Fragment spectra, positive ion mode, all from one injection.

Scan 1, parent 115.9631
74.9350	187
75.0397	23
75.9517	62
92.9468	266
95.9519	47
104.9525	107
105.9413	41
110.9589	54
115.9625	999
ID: Likely inorganic or metal-containing ion. A better scan would help confirm this. tR 884 s.

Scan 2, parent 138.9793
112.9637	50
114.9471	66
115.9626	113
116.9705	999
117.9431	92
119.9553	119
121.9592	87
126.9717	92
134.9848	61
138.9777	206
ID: Likely inorganic or metal-containing ion. tR 884 s.

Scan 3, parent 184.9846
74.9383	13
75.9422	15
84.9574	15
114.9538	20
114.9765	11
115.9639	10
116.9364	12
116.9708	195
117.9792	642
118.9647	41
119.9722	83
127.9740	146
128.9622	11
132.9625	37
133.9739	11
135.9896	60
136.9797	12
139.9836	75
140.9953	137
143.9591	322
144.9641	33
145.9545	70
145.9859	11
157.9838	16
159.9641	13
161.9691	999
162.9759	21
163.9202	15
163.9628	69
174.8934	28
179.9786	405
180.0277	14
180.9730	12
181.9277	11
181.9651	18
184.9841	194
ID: Likely inorganic or metal-containing ion. tR 884 s.

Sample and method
Source: Mus musculus
MS platform: Bruker impact HD (Q-TOF)
Preparation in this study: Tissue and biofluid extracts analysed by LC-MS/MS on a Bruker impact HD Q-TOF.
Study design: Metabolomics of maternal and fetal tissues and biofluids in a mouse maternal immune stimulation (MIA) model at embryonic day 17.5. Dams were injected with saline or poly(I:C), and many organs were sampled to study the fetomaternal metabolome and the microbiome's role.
Time: embryonic day 17.5
Study: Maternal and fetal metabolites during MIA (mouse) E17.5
